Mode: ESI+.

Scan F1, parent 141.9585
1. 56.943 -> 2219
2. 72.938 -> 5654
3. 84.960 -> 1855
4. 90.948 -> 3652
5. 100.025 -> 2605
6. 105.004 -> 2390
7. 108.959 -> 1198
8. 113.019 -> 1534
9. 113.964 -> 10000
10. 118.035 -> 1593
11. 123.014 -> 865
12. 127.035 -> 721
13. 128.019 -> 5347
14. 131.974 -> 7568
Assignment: Reads as iron adduct ion (FeC3H4NO2+). Estimated probability 0.93. Observed at 21.5 min.

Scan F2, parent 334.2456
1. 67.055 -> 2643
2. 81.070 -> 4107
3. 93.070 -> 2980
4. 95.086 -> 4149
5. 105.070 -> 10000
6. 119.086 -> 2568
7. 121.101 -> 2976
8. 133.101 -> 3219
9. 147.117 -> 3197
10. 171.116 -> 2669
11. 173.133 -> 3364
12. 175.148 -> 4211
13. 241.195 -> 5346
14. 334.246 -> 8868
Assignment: The ion is C21H33O3+. What was isolated is the M+1 isotope of that ion. Estimated probability 0.91. Observed at 21.4 min.

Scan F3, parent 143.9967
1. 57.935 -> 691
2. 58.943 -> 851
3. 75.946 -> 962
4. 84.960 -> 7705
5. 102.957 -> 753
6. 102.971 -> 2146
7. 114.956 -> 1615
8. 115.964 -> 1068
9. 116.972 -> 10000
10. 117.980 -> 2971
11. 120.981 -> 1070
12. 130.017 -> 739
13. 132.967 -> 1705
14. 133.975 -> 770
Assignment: Reads as inorganic or metal-containing ion. Estimated probability 0.80. Observed at 21.5 min.

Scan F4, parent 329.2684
1. 69.070 -> 2668 <C5H9+>
2. 81.070 -> 5771 <C6H9+>
3. 83.086 -> 4331 <C6H11+>
4. 95.086 -> 3735 <C7H11+>
5. 97.102 -> 3801 <C7H13+>
6. 109.101 -> 2761 <C8H13+>
7. 121.101 -> 8208 <C9H13+>
8. 123.117 -> 2446 <C9H15+>
9. 135.117 -> 6162 <C10H15+>
10. 137.132 -> 2522 <C10H17+>
11. 149.133 -> 3467 <C11H17+>
12. 219.211 -> 10000 <C16H27+>
13. 237.221 -> 8647 <C16H29O+ loss of C3H8O3>
14. 311.258 -> 7886 <C19H35O3+ loss of H2O>
Assignment: Likely the lipid MG 16:1 (C19H36O4, [M+H]+). Estimated probability 0.76. Observed at 21.5 min.

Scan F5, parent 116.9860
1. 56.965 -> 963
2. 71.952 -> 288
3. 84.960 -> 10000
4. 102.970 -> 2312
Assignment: Reads as inorganic or metal-containing ion. Estimated probability 0.80. Observed at 21.5 min.

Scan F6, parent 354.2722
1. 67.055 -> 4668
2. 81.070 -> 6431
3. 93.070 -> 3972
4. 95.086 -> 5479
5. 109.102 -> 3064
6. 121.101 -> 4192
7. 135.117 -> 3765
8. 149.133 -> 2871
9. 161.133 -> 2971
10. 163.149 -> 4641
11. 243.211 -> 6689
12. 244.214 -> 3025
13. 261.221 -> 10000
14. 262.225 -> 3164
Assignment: Best ion formula, uncertain: C21H37O4+. What was isolated is the M+1 isotope of that ion. Estimated probability 0.58. Observed at 21.4 min.

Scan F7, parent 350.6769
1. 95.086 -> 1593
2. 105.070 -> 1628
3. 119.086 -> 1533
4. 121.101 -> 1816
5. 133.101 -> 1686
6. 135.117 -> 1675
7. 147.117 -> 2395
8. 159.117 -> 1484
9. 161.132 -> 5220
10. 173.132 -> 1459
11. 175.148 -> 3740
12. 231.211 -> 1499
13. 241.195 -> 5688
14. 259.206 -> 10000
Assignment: By mass alone: 147.117 C11H15+, 135.117 C10H15+, 133.101 C10H13+, 121.101 C9H13+, 119.086 C9H11+, 105.070 C8H9+, 95.086 C7H11+. Observed at 21.4 min.

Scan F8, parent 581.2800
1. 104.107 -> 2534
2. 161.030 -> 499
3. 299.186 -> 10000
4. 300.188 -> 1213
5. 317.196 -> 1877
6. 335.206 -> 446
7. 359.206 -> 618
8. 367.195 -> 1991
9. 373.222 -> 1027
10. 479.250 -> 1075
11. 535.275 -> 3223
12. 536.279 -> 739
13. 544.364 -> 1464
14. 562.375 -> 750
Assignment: Losses from the precursor: CH2O2 to 535.275. By mass alone: 104.107 C5H14NO+. Observed at 21.4 min.

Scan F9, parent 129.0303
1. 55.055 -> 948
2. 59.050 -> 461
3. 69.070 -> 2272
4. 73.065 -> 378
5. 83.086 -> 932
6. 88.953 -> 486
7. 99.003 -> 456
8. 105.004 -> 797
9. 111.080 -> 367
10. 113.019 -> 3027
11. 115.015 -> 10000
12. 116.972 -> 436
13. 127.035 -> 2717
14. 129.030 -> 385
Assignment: Unassigned. Observed at 21.5 min.

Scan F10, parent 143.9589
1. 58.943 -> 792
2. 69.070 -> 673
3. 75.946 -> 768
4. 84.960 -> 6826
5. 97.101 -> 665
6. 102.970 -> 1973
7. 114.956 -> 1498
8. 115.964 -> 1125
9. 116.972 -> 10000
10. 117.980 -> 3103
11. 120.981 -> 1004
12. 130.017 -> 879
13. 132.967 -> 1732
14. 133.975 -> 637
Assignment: Reads as inorganic or metal-containing ion. Estimated probability 0.80. Observed at 21.5 min.

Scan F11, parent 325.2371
1. 67.055 -> 2017 <C5H7+>
2. 81.070 -> 3870 <C6H9+>
3. 93.070 -> 2522 <C7H9+>
4. 95.086 -> 2957 <C7H11+>
5. 107.086 -> 2106 <C8H11+>
6. 121.101 -> 3511 <C9H13+>
7. 123.117 -> 1991 <C9H15+>
8. 135.117 -> 7612 <C10H15+>
9. 149.133 -> 5366 <C11H17+>
10. 173.132 -> 1951 <C13H17+>
11. 205.195 -> 2725 <C15H25+>
12. 215.180 -> 8496 <C16H23+>
13. 233.190 -> 10000 <C16H25O+ loss of C3H8O3>
14. 325.238 -> 2290 <precursor>
Assignment: Likely the lipid MG 16:3 (C19H32O4, [M+H]+). Estimated probability 0.86. Observed at 21.5 min.

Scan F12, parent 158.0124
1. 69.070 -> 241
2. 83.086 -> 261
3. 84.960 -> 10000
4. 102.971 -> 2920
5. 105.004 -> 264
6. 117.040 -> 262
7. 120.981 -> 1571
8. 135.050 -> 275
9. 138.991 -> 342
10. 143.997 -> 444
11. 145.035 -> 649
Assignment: Reads as calcium adduct ion (CaC4H8NO3+). Estimated probability 0.67. Observed at 21.5 min.

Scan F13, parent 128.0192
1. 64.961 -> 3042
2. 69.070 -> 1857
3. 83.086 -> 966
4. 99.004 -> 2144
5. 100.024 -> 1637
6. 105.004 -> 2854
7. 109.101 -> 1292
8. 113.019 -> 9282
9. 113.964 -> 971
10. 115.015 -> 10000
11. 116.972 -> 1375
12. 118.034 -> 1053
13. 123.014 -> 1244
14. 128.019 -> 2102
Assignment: Losses from the precursor: CO to 100.024. Observed at 21.5 min.

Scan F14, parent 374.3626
1. 56.050 -> 161 <C3H6N+>
2. 57.070 -> 110 <C4H9+>
3. 58.066 -> 128 <C3H8N+>
4. 71.086 -> 117 <C5H11+>
5. 74.060 -> 253 <C3H8NO+>
6. 86.060 -> 141 <C4H8NO+>
7. 88.892 -> 124
8. 122.081 -> 523 <C4H12NO3+>
9. 131.840 -> 109
10. 259.065 -> 107
11. 326.342 -> 1254 <C21H44NO+ loss of CH4O2>
12. 327.344 -> 184
13. 356.351 -> 230
14. 374.363 -> 10000 <precursor>
Assignment: Tentatively N,N-bis(2-hydroxyethyl)octadecan-1-amine oxide, CCCCCCCCCCCCCCCCCC[N+]([O-])(CCO)CCO or a related isomer (C22H47NO3, [M+H]+). Class: Organonitrogen compounds. Estimated probability 0.57. Observed at 21.5 min.
Candidates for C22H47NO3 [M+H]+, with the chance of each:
- N,N-bis(2-hydroxyethyl)octadecan-1-amine oxide, CCCCCCCCCCCCCCCCCC[N+]([O-])(CCO)CCO (0.57)
- something else (0.43)

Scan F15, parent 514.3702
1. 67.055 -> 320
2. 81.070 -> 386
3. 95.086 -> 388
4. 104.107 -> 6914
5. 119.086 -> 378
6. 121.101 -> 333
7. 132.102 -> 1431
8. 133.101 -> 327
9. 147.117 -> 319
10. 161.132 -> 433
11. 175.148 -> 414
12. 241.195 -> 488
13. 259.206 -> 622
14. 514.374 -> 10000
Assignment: By mass alone: 161.132 C12H17+, 132.102 C6H14NO2+, 119.086 C9H11+, 104.107 C5H14NO+, 95.086 C7H11+, 81.070 C6H9+. Observed at 21.5 min.

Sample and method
Organism or sample type: Pavona decussata
Acquired on: ThermoTM Q-ExactiveTM mass spectrometer
Preparation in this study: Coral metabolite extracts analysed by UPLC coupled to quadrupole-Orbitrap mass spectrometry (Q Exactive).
Run details: material: coral
Data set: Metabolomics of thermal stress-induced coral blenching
